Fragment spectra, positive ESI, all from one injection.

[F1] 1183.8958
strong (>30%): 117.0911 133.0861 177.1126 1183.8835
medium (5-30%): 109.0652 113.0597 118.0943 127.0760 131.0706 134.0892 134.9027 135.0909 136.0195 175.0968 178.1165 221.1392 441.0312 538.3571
Tentative composition C62H128NaO18+. This ion alone may not settle the call. (p = 0.72). Eluted at 13.0 min.
Peaks: 175.0968: C8H15O4+; 131.0706: C6H11O3+; 127.0760: C7H11O2+; 117.0911: C6H13O2+; 113.0597: C6H9O2+; 109.0652: C7H9O+

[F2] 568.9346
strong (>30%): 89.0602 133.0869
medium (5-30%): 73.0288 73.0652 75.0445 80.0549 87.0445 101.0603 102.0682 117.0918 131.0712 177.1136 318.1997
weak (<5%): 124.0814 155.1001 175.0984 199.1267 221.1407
Low-mass fragments fit 101.0603 C5H9O2+, 89.0602 C4H9O2+, 87.0445 C4H7O2+, 75.0445 C3H7O2+, 73.0652 C4H9O+, 73.0288 C3H5O2+. Possible markers: 89.0602 (polyethylene glycol unit). Eluted at 13.1 min.

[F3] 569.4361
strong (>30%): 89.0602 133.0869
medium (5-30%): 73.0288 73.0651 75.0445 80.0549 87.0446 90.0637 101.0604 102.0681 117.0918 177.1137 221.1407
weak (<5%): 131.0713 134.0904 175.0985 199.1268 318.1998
Low-mass fragments fit 117.0918 C6H13O2+, 101.0604 C5H9O2+, 89.0602 C4H9O2+, 87.0446 C4H7O2+, 75.0445 C3H7O2+, 73.0651 C4H9O+, 73.0288 C3H5O2+. Possible markers: 89.0602 (polyethylene glycol unit). Eluted at 13.1 min.

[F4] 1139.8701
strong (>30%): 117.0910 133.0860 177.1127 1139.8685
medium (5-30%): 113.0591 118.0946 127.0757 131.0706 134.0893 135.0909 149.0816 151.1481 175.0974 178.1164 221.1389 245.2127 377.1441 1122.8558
Low-mass fragments fit 151.1481 C11H19+, 131.0706 C6H11O3+, 127.0757 C7H11O2+, 117.0910 C6H13O2+. Eluted at 13.1 min.

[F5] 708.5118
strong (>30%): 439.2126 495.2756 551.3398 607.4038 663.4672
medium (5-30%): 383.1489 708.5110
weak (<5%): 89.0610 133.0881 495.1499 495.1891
Ranked ion formulas (unconfirmed): C46H66N3O3+, score 0.10. Eluted at 13.1 min.

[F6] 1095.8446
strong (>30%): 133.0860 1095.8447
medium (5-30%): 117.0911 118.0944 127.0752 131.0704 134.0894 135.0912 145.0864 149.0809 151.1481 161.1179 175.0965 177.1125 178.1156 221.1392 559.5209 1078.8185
Tentative composition C58H120NaO16+. This ion alone may not settle the call. (p = 0.63). Eluted at 13.1 min.
Peaks: 1095.8447: C58H120NaO16+ precursor; 175.0965: C8H15O4+; 161.1179: C8H17O3+; 151.1481: C11H19+; 149.0809: C6H13O4+; 145.0864: C7H13O3+; 131.0704: C6H11O3+; 127.0752: C7H11O2+; 117.0911: C6H13O2+

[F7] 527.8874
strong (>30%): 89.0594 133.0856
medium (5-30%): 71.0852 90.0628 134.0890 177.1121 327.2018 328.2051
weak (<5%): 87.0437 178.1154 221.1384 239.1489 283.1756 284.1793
Low-mass fragments fit 89.0594 C4H9O2+, 71.0852 C5H11+. Possible markers: 89.0594 (polyethylene glycol unit). Eluted at 13.2 min.

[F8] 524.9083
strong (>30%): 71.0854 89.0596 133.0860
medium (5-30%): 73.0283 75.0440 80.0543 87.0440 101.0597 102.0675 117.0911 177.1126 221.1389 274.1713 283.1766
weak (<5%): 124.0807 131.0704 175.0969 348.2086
Tentative composition C18H15BrKO7S2+. (p = 0.56). Eluted at 13.2 min.
Peaks: 131.0704: C6H11O3+; 101.0597: C5H9O2+; 89.0596: C4H9O2+; 87.0440: C4H7O2+; 75.0440: C3H7O2+; 73.0283: C3H5O2+

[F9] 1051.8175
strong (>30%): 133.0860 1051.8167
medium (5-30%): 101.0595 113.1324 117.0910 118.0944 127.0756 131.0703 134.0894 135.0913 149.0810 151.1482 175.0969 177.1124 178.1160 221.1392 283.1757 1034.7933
Low-mass fragments fit 151.1482 C11H19+, 149.0810 C6H13O4+, 131.0703 C6H11O3+, 127.0756 C7H11O2+, 117.0910 C6H13O2+, 113.1324 C8H17+, 101.0595 C5H9O2+. Eluted at 13.2 min.

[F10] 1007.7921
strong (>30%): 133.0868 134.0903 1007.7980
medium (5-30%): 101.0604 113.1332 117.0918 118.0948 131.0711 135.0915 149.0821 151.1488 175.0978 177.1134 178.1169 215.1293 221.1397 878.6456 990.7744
Low-mass fragments fit 151.1488 C11H19+, 149.0821 C7H9N4+, 117.0918 C6H13O2+, 113.1332 C8H17+, 101.0604 C5H9O2+. Eluted at 13.3 min.

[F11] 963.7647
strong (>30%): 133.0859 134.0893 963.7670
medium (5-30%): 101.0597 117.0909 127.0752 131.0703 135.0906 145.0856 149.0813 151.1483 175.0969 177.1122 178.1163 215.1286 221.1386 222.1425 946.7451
Low-mass fragments fit 151.1483 C11H19+, 131.0703 C6H11O3+, 127.0752 C7H11O2+, 117.0909 C6H13O2+, 101.0597 C5H9O2+. Eluted at 13.4 min.

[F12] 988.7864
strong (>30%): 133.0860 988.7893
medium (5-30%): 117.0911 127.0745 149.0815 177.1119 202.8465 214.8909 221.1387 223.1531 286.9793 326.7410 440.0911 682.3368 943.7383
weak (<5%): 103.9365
Low-mass fragments fit 117.0911 C6H13O2+. Eluted at 13.4 min.

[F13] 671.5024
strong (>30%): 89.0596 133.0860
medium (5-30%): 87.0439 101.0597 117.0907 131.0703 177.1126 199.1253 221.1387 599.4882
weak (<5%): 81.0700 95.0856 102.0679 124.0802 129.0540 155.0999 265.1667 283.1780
Low-mass fragments fit 131.0703 C6H11O3+, 101.0597 C5H9O2+, 89.0596 C4H9O2+, 87.0439 C4H7O2+. Possible markers: 89.0596 (polyethylene glycol unit). Eluted at 13.5 min.

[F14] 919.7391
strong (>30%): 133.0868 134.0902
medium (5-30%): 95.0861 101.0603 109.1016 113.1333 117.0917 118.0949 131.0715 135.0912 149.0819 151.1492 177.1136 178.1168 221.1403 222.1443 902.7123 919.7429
Neutral losses: NH3 to 902.7123. Low-mass fragments fit 117.0917 C6H13O2+, 109.1016 C8H13+, 101.0603 C5H9O2+, 95.0861 C7H11+. Eluted at 13.5 min.

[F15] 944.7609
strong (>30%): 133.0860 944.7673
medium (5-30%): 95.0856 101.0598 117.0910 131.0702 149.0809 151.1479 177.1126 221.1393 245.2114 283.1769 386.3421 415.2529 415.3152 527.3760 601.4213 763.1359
Low-mass fragments fit 151.1479 C11H19+, 131.0702 C6H11O3+, 117.0910 C6H13O2+, 101.0598 C5H9O2+, 95.0856 C7H11+. Eluted at 13.5 min.

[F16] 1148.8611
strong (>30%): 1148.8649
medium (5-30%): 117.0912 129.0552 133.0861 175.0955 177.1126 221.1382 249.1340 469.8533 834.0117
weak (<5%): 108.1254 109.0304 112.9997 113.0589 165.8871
Low-mass fragments fit 129.0552 C6H9O3+, 117.0912 C6H13O2+. Eluted at 13.6 min.

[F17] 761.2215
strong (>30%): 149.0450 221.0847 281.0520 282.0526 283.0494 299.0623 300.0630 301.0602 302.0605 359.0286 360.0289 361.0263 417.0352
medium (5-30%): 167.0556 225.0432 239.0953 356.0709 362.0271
No confident match or formula. Eluted at 13.6 min.

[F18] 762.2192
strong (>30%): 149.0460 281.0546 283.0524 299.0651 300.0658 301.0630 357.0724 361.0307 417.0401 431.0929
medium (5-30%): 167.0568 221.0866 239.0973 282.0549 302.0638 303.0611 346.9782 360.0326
Low-mass fragments fit 149.0460 C6H5N4O+. Eluted at 13.7 min.

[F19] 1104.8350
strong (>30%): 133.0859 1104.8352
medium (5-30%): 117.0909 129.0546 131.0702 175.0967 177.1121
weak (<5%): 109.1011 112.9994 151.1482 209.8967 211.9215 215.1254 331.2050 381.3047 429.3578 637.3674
Low-mass fragments fit 151.1482 C11H19+, 131.0702 C6H11O3+, 129.0546 C6H9O3+, 117.0909 C6H13O2+, 109.1011 C8H13+. Eluted at 13.7 min.

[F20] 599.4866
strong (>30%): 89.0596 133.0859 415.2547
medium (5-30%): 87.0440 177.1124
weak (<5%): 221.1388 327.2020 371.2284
C33H68NaO7+; most likely C33H68O7 as [M+Na]+. No structure assigned. This ion alone may not settle the call. (p = 0.81). Eluted at 13.7 min.
Peaks: 87.0440: C4H7O2+

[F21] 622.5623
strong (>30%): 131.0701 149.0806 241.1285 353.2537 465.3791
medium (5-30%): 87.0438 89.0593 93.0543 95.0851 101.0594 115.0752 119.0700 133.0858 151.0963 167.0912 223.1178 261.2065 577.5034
Low-mass fragments fit 119.0700 C5H11O3+, 95.0851 C7H11+, 93.0543 C3H9O3+, 89.0593 C4H9O2+, 87.0438 C4H7O2+. Possible markers: 89.0593 (polyethylene glycol unit). Eluted at 13.7 min.

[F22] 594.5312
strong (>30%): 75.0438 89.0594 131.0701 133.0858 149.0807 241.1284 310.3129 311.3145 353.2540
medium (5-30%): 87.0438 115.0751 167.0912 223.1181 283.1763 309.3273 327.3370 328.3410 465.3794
Tentative composition C33H72NO7+. This ion alone may not settle the call. (p = 0.83). Eluted at 13.8 min.
Peaks: 465.3794: C25H53O7+ loss of C8H19N; 353.2540: C17H37O7+; 283.1763: C12H27O7+; 241.1284: C9H21O7+; 223.1181: C9H19O6+; 167.0912: C6H15O5+; 149.0807: C6H13O4+; 131.0701: C6H11O3+; 115.0751: C6H11O2+; 87.0438: C4H7O2+; 75.0438: C3H7O2+

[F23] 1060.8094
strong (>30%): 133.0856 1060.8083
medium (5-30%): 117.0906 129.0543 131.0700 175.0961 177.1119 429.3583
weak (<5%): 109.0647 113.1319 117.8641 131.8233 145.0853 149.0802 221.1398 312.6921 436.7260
Low-mass fragments fit 113.1319 C8H17+, 109.0647 C7H9O+. Eluted at 13.8 min.

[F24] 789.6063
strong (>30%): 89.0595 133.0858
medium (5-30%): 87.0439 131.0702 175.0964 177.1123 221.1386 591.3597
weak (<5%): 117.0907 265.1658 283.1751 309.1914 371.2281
C42H86NaO11+; most likely C42H86O11 as [M+Na]+. No structure assigned. This ion alone may not settle the call. (p = 0.73). Eluted at 13.8 min.
Peaks: 175.0964: C8H15O4+; 131.0702: C6H11O3+; 87.0439: C4H7O2+

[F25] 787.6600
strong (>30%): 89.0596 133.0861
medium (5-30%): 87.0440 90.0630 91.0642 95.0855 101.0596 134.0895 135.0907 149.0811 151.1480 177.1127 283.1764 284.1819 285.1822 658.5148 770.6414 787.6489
Low-mass fragments fit 151.1480 C11H19+, 101.0596 C5H9O2+, 95.0855 C7H11+, 89.0596 C4H9O2+, 87.0440 C4H7O2+. Possible markers: 89.0596 (polyethylene glycol unit). Eluted at 13.8 min.

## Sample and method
Source: Escherichia coli
MS platform: Orbitrap ID-X
Sample: extract: XAD resin; method: Orbitrap ID-X LC-MS/MS
Title: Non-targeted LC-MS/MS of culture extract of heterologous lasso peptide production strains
